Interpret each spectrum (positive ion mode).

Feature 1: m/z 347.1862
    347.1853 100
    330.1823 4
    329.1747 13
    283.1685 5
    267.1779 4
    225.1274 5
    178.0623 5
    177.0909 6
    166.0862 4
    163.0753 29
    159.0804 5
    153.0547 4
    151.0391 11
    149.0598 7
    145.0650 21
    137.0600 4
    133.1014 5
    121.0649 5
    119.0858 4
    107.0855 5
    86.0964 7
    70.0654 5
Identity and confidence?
Neutral losses: H2O to 329.1747. Low-mass fragments fit 133.1014 C10H13+, 119.0858 C9H11+, 107.0855 C8H11+, 86.0964 C5H12N+, 70.0654 C4H8N+. Possible markers: 86.0964 (leucine or isoleucine immonium), 70.0654 (proline immonium). RT 2.6 min.

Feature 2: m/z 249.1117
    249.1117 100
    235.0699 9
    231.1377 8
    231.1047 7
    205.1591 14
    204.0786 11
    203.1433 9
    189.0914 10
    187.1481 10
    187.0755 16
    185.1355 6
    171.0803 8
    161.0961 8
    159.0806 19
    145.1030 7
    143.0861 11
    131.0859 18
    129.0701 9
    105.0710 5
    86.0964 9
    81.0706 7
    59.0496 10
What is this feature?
Neutral losses: C2H4O2 to 189.0914. Low-mass fragments fit 143.0861 C11H11+, 131.0859 C10H11+, 129.0701 C10H9+, 105.0710 C8H9+, 86.0964 C5H12N+, 81.0706 C6H9+, 59.0496 C3H7O+. Possible markers: 86.0964 (leucine or isoleucine immonium). RT 2.6 min.

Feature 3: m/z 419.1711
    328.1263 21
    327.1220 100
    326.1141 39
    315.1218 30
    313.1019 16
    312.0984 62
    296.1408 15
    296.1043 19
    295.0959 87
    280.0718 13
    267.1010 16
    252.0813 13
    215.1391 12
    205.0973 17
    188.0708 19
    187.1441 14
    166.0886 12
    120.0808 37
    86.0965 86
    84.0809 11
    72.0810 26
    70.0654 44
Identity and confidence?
Low-mass fragments fit 120.0808 C8H10N+, 86.0965 C5H12N+, 84.0809 C5H10N+, 72.0810 C4H10N+, 70.0654 C4H8N+. Possible markers: 120.0808 (phenylalanine immonium), 86.0965 (leucine or isoleucine immonium), 70.0654 (proline immonium). RT 2.6 min.

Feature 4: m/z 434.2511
    232.1735 9
    231.1702 62 [C11H23N2O3+]
    204.0869 7 [C8H14NO5+]
    186.0757 2
    185.1649 5 [C10H21N2O+]
    138.0553 2
    137.0599 4
    136.0761 2
    132.1020 4 [C6H14NO2+]
    127.0587 7
    126.0551 100 [C6H8NO2+]
    120.0809 3
    118.0863 2
    116.0707 2
    110.0714 3
    87.0997 4
    86.0965 60 [C5H12N+]
    85.0478 2
    84.0445 37 [C4H6NO+]
    73.0842 2
    72.0810 38 [C4H10N+]
    70.0654 8 [C4H8N+]
Which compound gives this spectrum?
C19H36N3O8+; most likely C19H35N3O8 as [M+H]+. No structure assigned. RT 2.6 min.

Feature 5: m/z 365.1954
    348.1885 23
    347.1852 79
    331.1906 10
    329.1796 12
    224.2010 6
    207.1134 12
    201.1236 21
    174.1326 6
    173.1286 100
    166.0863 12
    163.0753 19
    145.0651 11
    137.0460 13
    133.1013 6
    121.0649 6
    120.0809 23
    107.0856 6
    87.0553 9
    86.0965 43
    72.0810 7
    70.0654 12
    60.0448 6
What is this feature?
Neutral losses: H2O to 347.1852. Low-mass fragments fit 133.1013 C10H13+, 120.0809 C8H10N+, 107.0856 C8H11+, 87.0553 C3H7N2O+, 86.0965 C5H12N+, 72.0810 C4H10N+, 70.0654 C4H8N+, 60.0448 C2H6NO+. Possible markers: 120.0809 (phenylalanine immonium), 86.0965 (leucine or isoleucine immonium). RT 2.6 min.

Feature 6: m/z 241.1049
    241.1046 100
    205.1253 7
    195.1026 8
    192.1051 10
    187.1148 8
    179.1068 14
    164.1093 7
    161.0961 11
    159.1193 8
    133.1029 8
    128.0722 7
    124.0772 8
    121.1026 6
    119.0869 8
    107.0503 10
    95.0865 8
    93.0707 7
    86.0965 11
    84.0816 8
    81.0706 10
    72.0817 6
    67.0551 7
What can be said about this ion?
Low-mass fragments fit 95.0865 C7H11+, 86.0965 C5H12N+, 84.0816 C5H10N+, 81.0706 C6H9+, 72.0817 C4H10N+, 67.0551 C5H7+. Possible markers: 86.0965 (leucine or isoleucine immonium), 84.0816 (lysine or pipecolate immonium). RT 2.5 min.

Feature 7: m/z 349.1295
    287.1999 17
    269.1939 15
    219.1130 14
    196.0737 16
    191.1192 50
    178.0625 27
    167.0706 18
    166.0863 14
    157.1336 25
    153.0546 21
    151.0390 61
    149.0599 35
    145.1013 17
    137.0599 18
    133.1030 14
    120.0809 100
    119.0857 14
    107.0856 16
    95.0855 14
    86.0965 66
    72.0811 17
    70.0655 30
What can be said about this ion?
Low-mass fragments fit 145.1013 C11H13+, 120.0809 C8H10N+, 119.0857 C9H11+, 107.0856 C8H11+, 95.0855 C7H11+, 86.0965 C5H12N+, 72.0811 C4H10N+, 70.0655 C4H8N+. Possible markers: 120.0809 (phenylalanine immonium), 86.0965 (leucine or isoleucine immonium), 70.0655 (proline immonium). Formula candidates: C19H17N4O3+ 0.20. RT 2.6 min.

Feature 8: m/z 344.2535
    231.1699 6 [C11H23N2O3+ loss of C6H11NO]
    213.1598 29 [C11H21N2O2+ loss of C6H13NO2]
    186.1688 10
    185.1651 69 [C10H21N2O+ loss of C7H13NO3]
    149.0597 6 [C9H9O2+ loss of C8H25N3O2]
    148.0059 5
    137.0597 5 [C8H9O2+]
    132.1025 5 [C6H14NO2+]
    126.0219 9
    120.0823 6
    119.0856 9 [C9H11+]
    116.0718 5 [C5H10NO2+]
    110.0726 4
    107.0868 5 [C8H11+]
    95.0864 5 [C7H11+]
    87.0997 6
    86.0965 100 [C5H12N+]
    85.0292 5 [C4H5O2+]
    84.0808 9 [C5H10N+]
    81.0700 5 [C6H9+]
    72.0810 54 [C4H10N+]
    70.0654 15 [C4H8N+]
Which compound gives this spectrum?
C17H34N3O4+; most likely C17H33N3O4 as [M+H]+. No structure assigned. A better scan would help confirm this. RT 2.5 min.

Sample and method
Species: Mus musculus
MS platform: Q-Exactive
Preparation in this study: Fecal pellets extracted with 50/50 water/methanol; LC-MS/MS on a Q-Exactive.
Sample metadata: extract: 50/50 water/methanol; medium: high-fat diet; setting: In chamber; material: feces; treatment: intermittent hypoxia (IHH); genotype: LDLR knockout; time: collection 10; dose: 6 weeks; cage: 5; latitude and longitude as deposited: 32.84 N, 117.26 W
Title: Mouse Fecal Metabolites
